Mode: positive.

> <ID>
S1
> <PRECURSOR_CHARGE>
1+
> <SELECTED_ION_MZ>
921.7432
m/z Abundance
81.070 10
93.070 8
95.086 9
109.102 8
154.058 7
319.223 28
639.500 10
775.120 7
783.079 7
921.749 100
Ion formula probably C57H100NaO7+. Observed at 1235 s.

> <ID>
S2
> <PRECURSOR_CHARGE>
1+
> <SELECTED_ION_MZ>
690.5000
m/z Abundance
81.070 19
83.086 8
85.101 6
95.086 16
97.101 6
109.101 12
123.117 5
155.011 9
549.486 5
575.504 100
Low-mass fragments fit 123.117 C9H15+, 109.101 C8H13+, 97.101 C7H13+, 95.086 C7H11+, 85.101 C6H13+, 83.086 C6H11+, 81.070 C6H9+. Ranked ion formulas (unconfirmed): C37H74NO6P2+ 0.39. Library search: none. Observed at 1192 s.

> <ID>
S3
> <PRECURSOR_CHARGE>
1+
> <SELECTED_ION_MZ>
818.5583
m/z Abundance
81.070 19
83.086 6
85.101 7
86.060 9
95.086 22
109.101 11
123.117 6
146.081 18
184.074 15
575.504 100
Low-mass fragments fit 146.081 C6H12NO3+, 123.117 C9H15+, 109.101 C8H13+, 95.086 C7H11+, 86.060 C4H8NO+, 85.101 C6H13+, 83.086 C6H11+, 81.070 C6H9+. No confident formula. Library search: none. Observed at 1191 s.

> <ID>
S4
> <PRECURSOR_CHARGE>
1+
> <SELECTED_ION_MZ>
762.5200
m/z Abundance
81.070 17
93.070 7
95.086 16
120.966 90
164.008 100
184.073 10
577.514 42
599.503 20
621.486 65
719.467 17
The ion is C40H75NO10P+. The selected precursor is its M+2 isotope peak. Observed at 1200 s.

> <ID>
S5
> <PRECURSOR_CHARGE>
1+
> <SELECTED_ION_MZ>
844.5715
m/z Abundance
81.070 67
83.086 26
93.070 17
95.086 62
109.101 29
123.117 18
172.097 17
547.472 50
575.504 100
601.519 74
Low-mass fragments fit 123.117 C9H15+, 109.101 C8H13+, 95.086 C7H11+, 93.070 C7H9+, 83.086 C6H11+, 81.070 C6H9+. No confident formula. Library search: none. Observed at 1190 s.

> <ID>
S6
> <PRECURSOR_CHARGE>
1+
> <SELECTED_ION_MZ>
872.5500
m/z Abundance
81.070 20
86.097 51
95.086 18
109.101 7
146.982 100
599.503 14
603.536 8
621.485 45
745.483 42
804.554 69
Low-mass fragments fit 109.101 C8H13+, 95.086 C7H11+, 86.097 C5H12N+, 81.070 C6H9+. No confident formula. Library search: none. Observed at 1190 s.

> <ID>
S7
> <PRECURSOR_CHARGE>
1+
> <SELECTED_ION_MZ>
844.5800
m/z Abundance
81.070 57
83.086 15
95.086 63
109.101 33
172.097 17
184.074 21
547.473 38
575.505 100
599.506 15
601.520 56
Low-mass fragments fit 109.101 C8H13+, 95.086 C7H11+, 83.086 C6H11+, 81.070 C6H9+. No confident formula. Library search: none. Observed at 1192 s.

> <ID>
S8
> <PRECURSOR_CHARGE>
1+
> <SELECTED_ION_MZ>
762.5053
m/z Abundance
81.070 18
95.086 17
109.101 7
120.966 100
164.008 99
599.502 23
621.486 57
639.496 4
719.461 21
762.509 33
The ion is C41H74NNaO8P+. Class: Glycerophospholipids. Observed at 1231 s.
Peak assignments: m/z 81.070 C6H9+ | m/z 95.086 C7H11+ | m/z 109.101 C8H13+ | m/z 164.008 C2H8NNaO4P+ | m/z 621.486 C39H66NaO4+ | m/z 719.461 C39H69NaO8P+ (loss of C2H5N) | m/z 762.509 C41H74NNaO8P+ precursor

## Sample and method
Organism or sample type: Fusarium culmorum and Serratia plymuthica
Acquired on: Q-Exactive
Preparation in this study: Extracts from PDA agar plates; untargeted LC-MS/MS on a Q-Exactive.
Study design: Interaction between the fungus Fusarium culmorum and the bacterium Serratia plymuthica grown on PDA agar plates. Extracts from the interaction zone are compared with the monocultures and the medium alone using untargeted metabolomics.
Treatment: co-culture interaction zone
Medium: PDA agar
Title: Fusarium - Serratia Interaction
Tags: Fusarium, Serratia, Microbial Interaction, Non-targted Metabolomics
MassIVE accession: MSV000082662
